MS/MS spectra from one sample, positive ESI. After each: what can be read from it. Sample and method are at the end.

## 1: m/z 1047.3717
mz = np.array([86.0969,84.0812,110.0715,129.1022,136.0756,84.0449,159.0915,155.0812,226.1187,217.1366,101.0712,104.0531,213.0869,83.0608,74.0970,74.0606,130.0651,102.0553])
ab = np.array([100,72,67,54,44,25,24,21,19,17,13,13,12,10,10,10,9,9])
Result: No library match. No confident formula. Small ions: 110.0715 C5H8N3+, 101.0712 C4H9N2O+, 86.0969 C5H12N+, 84.0812 C5H10N+, 84.0449 C4H6NO+, 83.0608 C4H7N2+, 74.0970 C4H12N+, 74.0606 C3H8NO+. tR 9.5 min.

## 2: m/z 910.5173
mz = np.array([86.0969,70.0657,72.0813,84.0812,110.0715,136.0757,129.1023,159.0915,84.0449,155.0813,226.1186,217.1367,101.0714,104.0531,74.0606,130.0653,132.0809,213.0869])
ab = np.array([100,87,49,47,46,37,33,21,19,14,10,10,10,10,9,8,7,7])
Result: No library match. No confident formula. Small ions: 110.0715 C5H8N3+, 101.0714 C4H9N2O+, 86.0969 C5H12N+, 84.0812 C5H10N+, 84.0449 C4H6NO+, 74.0606 C3H8NO+, 72.0813 C4H10N+, 70.0657 C4H8N+. tR 9.5 min.

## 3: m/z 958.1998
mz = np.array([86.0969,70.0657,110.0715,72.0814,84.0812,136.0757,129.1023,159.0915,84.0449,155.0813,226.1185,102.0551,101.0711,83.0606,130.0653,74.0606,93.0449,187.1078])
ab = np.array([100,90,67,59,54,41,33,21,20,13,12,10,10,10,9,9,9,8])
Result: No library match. No confident formula. Small ions: 110.0715 C5H8N3+, 102.0551 C4H8NO2+, 101.0711 C4H9N2O+, 86.0969 C5H12N+, 84.0812 C5H10N+, 84.0449 C4H6NO+, 72.0814 C4H10N+, 70.0657 C4H8N+. tR 9.5 min.

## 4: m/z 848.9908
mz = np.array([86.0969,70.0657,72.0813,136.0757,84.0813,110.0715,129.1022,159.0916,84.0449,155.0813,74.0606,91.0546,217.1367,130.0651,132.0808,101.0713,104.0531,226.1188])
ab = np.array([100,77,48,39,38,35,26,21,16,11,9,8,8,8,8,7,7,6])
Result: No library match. No confident formula. Small ions: 110.0715 C5H8N3+, 91.0546 C7H7+, 86.0969 C5H12N+, 84.0813 C5H10N+, 84.0449 C4H6NO+, 74.0606 C3H8NO+, 72.0813 C4H10N+, 70.0657 C4H8N+. tR 9.5 min.

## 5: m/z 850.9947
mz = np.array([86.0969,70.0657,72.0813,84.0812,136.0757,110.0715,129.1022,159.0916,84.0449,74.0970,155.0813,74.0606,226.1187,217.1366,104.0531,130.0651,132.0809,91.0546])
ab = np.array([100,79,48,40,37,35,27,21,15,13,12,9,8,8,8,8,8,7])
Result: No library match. No confident formula. Small ions: 110.0715 C5H8N3+, 86.0969 C5H12N+, 84.0812 C5H10N+, 84.0449 C4H6NO+, 74.0970 C4H12N+, 74.0606 C3H8NO+, 72.0813 C4H10N+, 70.0657 C4H8N+. tR 9.6 min.

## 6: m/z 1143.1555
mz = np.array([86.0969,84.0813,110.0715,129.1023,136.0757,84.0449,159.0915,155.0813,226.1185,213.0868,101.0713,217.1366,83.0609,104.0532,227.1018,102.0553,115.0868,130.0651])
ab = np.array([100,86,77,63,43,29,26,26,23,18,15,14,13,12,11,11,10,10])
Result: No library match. No confident formula. Small ions: 115.0868 C5H11N2O+, 110.0715 C5H8N3+, 102.0553 C4H8NO2+, 101.0713 C4H9N2O+, 86.0969 C5H12N+, 84.0813 C5H10N+, 84.0449 C4H6NO+, 83.0609 C4H7N2+. tR 9.6 min.

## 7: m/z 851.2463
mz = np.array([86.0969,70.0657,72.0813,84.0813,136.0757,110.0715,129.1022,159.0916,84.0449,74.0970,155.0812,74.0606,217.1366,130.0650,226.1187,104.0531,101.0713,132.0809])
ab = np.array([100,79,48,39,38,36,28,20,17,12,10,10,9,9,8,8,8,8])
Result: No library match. No confident formula. Small ions: 110.0715 C5H8N3+, 86.0969 C5H12N+, 84.0813 C5H10N+, 84.0449 C4H6NO+, 74.0970 C4H12N+, 74.0606 C3H8NO+, 72.0813 C4H10N+, 70.0657 C4H8N+. tR 9.6 min.

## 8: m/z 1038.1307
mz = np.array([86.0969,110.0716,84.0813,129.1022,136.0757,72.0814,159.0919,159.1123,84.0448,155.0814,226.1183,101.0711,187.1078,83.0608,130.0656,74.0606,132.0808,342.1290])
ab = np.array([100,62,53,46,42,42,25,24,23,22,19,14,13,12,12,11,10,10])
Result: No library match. No confident formula. Small ions: 110.0716 C5H8N3+, 101.0711 C4H9N2O+, 86.0969 C5H12N+, 84.0813 C5H10N+, 84.0448 C4H6NO+, 83.0608 C4H7N2+, 74.0606 C3H8NO+, 72.0814 C4H10N+. tR 9.7 min.

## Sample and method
Mass spectrometer: Q Exactive HF
This injection: run type: blank
Project: Native metabolomics with CutA (E.coli) and cell extracts
